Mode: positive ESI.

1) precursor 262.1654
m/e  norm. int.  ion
70.066  12
101.060  34  C5H9O2+
109.065  23  C7H9O+
120.081  22
123.081  21
169.086  100  C9H13O3+
199.109  13
203.081  13
245.094  15
246.088  10
Annotation: Ion formula probably C12H24NO5+. (p = 0.86). Retention 72 s.

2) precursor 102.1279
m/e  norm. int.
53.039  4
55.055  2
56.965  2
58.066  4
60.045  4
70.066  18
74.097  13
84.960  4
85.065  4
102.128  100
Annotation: Ion C6H16N+, likely [M+H]+ of C6H15N; structure open. Retention 77 s.

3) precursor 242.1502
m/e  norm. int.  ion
84.045  37  C4H6NO+
86.097  100  C5H12N+
87.100  8
113.071  3
129.066  16  C5H9N2O2+
131.118  4
141.066  13  C6H9N2O2+
197.129  94  C10H17N2O2+
198.132  19
225.124  6  C11H17N2O3+
Annotation: [M+H]+ of C11H19N3O3; a weak lead is CC(C)CC1NC(=O)C(CCC(N)=O)NC1=O or something close to it. Class: Carboxylic acids and derivatives. (p = 0.51). Retention 89 s.
Chance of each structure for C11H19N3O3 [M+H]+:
  0.51 CC(C)CC1NC(=O)C(CCC(N)=O)NC1=O
  0.14 CC(C)CC(NC(=O)C1CCC(=O)N1)C(N)=O
  0.35 something else

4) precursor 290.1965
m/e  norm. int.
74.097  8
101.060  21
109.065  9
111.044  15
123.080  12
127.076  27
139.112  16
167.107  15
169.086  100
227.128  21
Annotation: Ion formula probably C14H28NO5+. Some main peaks are unassigned, so the spectrum may be mixed. Retention 102 s.

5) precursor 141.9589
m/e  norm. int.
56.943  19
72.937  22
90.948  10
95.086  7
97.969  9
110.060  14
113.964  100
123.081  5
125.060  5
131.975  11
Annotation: Likely iron adduct ion: FeC3H4NO2+. (p = 0.97). Retention 96 s.

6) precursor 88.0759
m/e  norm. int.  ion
53.039  6  C4H5+
56.965  6
60.045  3
70.066  100  C4H8N+
71.049  11  C4H7O+
88.076  66  precursor
Annotation: Ion C4H10NO+, likely [M+H]+ of C4H9NO; structure open. A better scan would help confirm this. (p = 0.89). Retention 101 s.
Chance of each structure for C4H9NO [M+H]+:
  0.12 3-iminobutan-2-ol, CC(=N)C(C)O
  0.07 4-iminobutan-2-ol, CC(O)CC=N
  0.05 4-iminobutan-1-ol, N=CCCCO
  0.76 something else

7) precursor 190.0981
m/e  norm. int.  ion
59.050  1
70.065  2
120.081  100  C8H10N+
121.084  4
126.099  1
127.076  2
135.166  1
162.103  10  C9H12N3+
178.088  1
190.098  53  precursor
Annotation: Ion formula probably C10H12N3O+. A better scan would help confirm this. (p = 0.81). Retention 82 s.

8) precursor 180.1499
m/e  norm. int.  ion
70.066  15  C4H8N+
94.065  4  C6H8N+
108.045  11
111.092  81  C6H11N2+
111.969  2
112.095  11
137.071  3
140.071  3
163.087  2
180.150  100  precursor
Annotation: The ion is C10H18N3+. A better scan would help confirm this. (p = 0.97). Retention 53 s.

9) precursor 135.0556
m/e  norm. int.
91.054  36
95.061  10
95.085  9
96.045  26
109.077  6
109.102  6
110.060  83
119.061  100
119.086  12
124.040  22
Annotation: Ion formula probably C7H7N2O+. Retention 76 s.

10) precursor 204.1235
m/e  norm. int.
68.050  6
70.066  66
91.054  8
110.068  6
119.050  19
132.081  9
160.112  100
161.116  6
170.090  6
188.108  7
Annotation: The ion is C9H18NO4+. A better scan would help confirm this. Some main peaks are unassigned, so the spectrum may be mixed. Retention 114 s.

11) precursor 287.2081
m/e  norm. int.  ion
70.066  67  C4H8N+
71.069  7
72.081  16  C4H10N+
84.045  9  C4H6NO+
86.097  87  C5H12N+
127.087  9  C6H11N2O+
155.082  9  C7H11N2O2+
197.129  100  C10H17N2O2+
198.133  7
225.123  26
Annotation: Ion formula probably C13H27N4O3+. This spectrum alone may not be enough to confirm it. (p = 0.51). Retention 87 s.

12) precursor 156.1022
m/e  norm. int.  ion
70.065  26  C4H8N+
83.049  11  C5H7O+
86.097  8  C5H12N+
98.060  100  C5H8NO+
106.992  21
112.076  8  C6H10NO+
125.003  17
126.055  9  C6H8NO2+
128.951  18
140.017  17
Annotation: Ion C8H14NO2+, likely [M+H]+ of C8H13NO2; structure open. (p = 0.86). Retention 63 s.

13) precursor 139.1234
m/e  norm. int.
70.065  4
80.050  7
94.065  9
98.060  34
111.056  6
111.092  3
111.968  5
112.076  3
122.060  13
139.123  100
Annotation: The ion is C8H15N2+. A better scan would help confirm this. Retention 58 s.

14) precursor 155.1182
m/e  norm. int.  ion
58.066  100  C3H8N+
67.054  4
70.065  7  C4H8N+
81.070  4
86.096  4
95.086  20  C7H11+
97.065  9  C6H9O+
109.101  7
128.107  16  C7H14NO+
136.076  5
Annotation: Ion C8H15N2O+, likely [M+H]+ of C8H14N2O; structure open. (p = 0.77). Retention 120 s.

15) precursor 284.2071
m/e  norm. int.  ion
70.066  16
86.097  14
89.060  100  C4H9O2+
115.087  14
127.087  9
129.102  20
133.086  74  C6H13O3+
143.119  7
163.075  16
239.150  29  C10H23O6+
Annotation: Ion C12H30NO6+, likely [M+NH4]+ of C12H26O6; structure open. (p = 0.81). Retention 61 s.
Chance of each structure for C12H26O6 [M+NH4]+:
  0.16 3,6,9,12,15-Pentaoxaheptadecan-1-ol, CCOCCOCCOCCOCCOCCO
  0.84 something else

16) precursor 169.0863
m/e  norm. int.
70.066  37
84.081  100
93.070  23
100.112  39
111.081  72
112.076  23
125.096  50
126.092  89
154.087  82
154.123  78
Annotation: Neutral losses: CO2 to 125.096. Low-mass fragments fit 125.096 C8H13O+, 112.076 C6H10NO+, 111.081 C7H11O+, 93.070 C7H9+. No formula scored well. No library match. Retention 55 s.

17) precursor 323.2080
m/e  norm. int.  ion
70.066  74  C4H8N+
74.097  2
127.087  36  C6H11N2O+
163.050  3
169.134  100  C9H17N2O+
170.137  5
197.129  21  C10H17N2O2+
226.156  3
236.140  4  C12H18N3O2+
254.150  27  C12H20N3O3+
Annotation: Ion C16H27N4O3+, likely [M+H]+ of C16H26N4O3; structure open. (p = 0.85). Retention 77 s.

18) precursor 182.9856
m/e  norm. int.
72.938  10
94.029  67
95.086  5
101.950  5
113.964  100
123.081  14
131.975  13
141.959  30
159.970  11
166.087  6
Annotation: Likely iron adduct ion: FeC5H7N2O2+. (p = 0.70). Retention 80 s.

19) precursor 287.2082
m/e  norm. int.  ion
70.066  4
86.097  100  C5H12N+
87.100  5
127.076  3
131.118  6  C6H15N2O+
143.118  3
168.102  3
187.143  3
197.129  19  C10H17N2O2+
225.124  17
Annotation: Ion formula probably C13H27N4O3+. This spectrum alone may not be enough to confirm it. (p = 0.56). Retention 116 s.

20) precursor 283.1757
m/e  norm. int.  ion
70.065  8
87.044  4
89.060  100  C4H9O2+
90.063  3
109.076  15
133.086  35  C6H13O3+
163.076  3
177.113  3
188.107  7
257.165  11
Annotation: Ion formula probably C12H27O7+. Another ion of the same compound would help confirm this. (p = 0.85). Retention 112 s.

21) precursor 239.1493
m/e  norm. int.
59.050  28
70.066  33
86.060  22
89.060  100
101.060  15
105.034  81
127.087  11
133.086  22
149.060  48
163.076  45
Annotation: Low-mass fragments fit 133.086 C6H13O3+, 127.087 C6H11N2O+, 89.060 C4H9O2+, 86.060 C4H8NO+, 70.066 C4H8N+, 59.050 C3H7O+. Commonly read as 133.086 (polyethylene glycol unit), 89.060 (polyethylene glycol unit), 70.066 (proline immonium), though other structures fit. No formula scored well. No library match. Retention 65 s.

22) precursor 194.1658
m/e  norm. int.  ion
70.066  1
89.060  2
111.092  2  C6H11N2+
125.107  2  C7H13N2+
126.116  43
127.119  8
136.077  1
150.092  1
178.087  2
194.166  100  precursor
Annotation: Ion formula probably C11H20N3+. This spectrum alone may not be enough to confirm it. (p = 0.71). Retention 83 s.

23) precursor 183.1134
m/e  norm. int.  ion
70.065  11  C4H8N+
72.081  100  C4H10N+
84.960  11
109.065  12  C7H9O+
112.076  6  C6H10NO+
114.055  9  C5H8NO2+
114.956  7
129.103  50  C6H13N2O+
140.107  7  C8H14NO+
167.118  7
Annotation: Ion formula probably C9H15N2O2+. (p = 0.74). Retention 66 s.

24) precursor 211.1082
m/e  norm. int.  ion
70.065  5  C4H8N+
100.076  5  C5H10NO+
105.034  18  C7H5O+
117.102  4
139.087  8  C7H11N2O+
149.060  34  C9H9O2+
165.102  14  C9H13N2O+
193.098  5  C10H13N2O2+
193.134  4
211.108  100  precursor
Annotation: Ion C10H15N2O3+, likely [M+H]+ of C10H14N2O3; structure open. (p = 0.77). Retention 81 s.
Chance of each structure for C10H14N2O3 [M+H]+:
  0.04 Cyclic-Pro-hyp, O=C1C2CC(O)CN2C(=O)C2CCCN12
  0.04 3-methyl-2-(1H-pyrrole-2-carbonylamino)butanoic acid, CC(C)C(NC(=O)c1ccc[nH]1)C(=O)O
  0.03 Pelopurin A, O=C1C2CCCN2C(=O)C2(O)CCCN12
  0.89 something else

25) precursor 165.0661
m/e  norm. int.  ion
94.029  2
94.065  12  C6H8N+
108.045  100  C6H6NO+
109.048  2
120.081  7
136.087  4
137.071  5  C7H9N2O+
146.061  14
147.092  3
165.066  10  precursor
Annotation: Ion C8H9N2O2+, likely [M+H]+ of C8H8N2O2; structure open. (p = 0.76). Retention 54 s.

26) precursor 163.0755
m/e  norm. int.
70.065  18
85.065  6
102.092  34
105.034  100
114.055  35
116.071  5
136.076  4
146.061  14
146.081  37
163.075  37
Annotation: Low-mass fragments fit 102.092 C5H12NO+, 85.065 C5H9O+, 70.065 C4H8N+. Commonly read as 70.065 (proline immonium), though other structures fit. No formula scored well. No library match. Retention 77 s.

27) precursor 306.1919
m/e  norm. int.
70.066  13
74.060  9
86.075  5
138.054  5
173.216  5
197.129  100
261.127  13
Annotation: Low-mass fragments fit 74.060 C3H8NO+, 70.066 C4H8N+. No formula scored well. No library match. Retention 88 s.

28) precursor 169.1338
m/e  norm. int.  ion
70.066  100  C4H8N+
81.070  9  C6H9+
100.076  5  C5H10NO+
109.065  27  C7H9O+
111.044  7
123.081  13
124.076  6  C7H10NO+
127.076  4
151.076  4
169.134  26  precursor
Annotation: Ion C9H17N2O+, likely [M+H]+ of C9H16N2O; structure open. (p = 0.88). Retention 61 s.

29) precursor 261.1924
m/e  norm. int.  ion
70.066  15  C4H8N+
75.056  21  C2H7N2O+
86.097  100  C5H12N+
129.066  21  C5H9N2O2+
132.102  42  C6H14NO2+
143.118  20  C7H15N2O+
169.086  29
171.113  17  C8H15N2O2+
189.124  35  C8H17N2O3+
198.124  25  C9H16N3O2+
Annotation: Ion formula probably C11H25N4O3+. (p = 0.75). Retention 56 s.

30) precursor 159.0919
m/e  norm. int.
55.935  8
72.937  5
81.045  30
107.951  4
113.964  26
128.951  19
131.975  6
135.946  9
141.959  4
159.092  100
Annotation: Ion C10H11N2+, likely [M+H]+ of C10H10N2; structure open. Retention 95 s.

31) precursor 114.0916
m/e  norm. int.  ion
55.055  11  C4H7+
57.034  16  C3H5O+
57.070  100  C4H9+
69.070  11  C5H9+
70.066  41  C4H8N+
72.081  28  C4H10N+
80.058  16
97.065  28  C6H9O+
97.084  13
98.097  35
Annotation: Ion C6H12NO+, likely [M+H]+ of C6H11NO; structure open. (p = 0.80). Retention 64 s.

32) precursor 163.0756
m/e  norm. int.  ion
84.960  7
105.034  100  C7H5O+
116.071  9
118.066  5
143.087  4
163.075  32  precursor
Annotation: Ion C10H11O2+, likely [M+H]+ of C10H10O2; structure open. (p = 0.89). Retention 110 s.
Chance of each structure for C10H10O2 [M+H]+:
  0.25 Benzoylacetone, CC(=O)CC(=O)c1ccccc1
  0.05 Allyl benzoate, C=CCOC(=O)c1ccccc1
  0.05 1-(7-methoxycyclohepta-1,3,4,6-tetraen-1-yl)ethanone, COC1=CC=C=CC=C1C(C)=O
  0.65 something else

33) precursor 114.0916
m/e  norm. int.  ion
69.070  15  C5H9+
70.066  2  C4H8N+
71.086  7  C5H11+
72.081  9  C4H10N+
72.938  17
86.060  5  C4H8NO+
90.948  4
96.081  5  C6H10N+
97.065  14  C6H9O+
114.092  100  precursor
Annotation: Ion C6H12NO+, likely [M+H]+ of C6H11NO; structure open. (p = 0.88). Retention 101 s.

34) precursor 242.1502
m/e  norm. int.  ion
70.065  7  C4H8N+
84.045  23  C4H6NO+
86.097  100  C5H12N+
87.100  3
129.066  9  C5H9N2O2+
129.102  4  C6H13N2O+
131.119  2
141.066  9  C6H9N2O2+
197.129  62  C10H17N2O2+
225.124  3
Annotation: [M+H]+ of C11H19N3O3; a weak lead is CC(C)CC1NC(=O)C(CCC(N)=O)NC1=O or something close to it. (p = 0.50). Retention 114 s.
Chance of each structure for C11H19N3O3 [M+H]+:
  0.50 CC(C)CC1NC(=O)C(CCC(N)=O)NC1=O
  0.14 CC(C)CC(NC(=O)C1CCC(=O)N1)C(N)=O
  0.36 something else

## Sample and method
Organism: Homo sapiens
Mass spectrometer: Q Exactive
Method: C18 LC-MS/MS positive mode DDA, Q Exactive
Treatment: peroxymonosulfate bleaching
Material: tooth crown (enamel and dentin)
Project: phase 3 300 human teeth samples
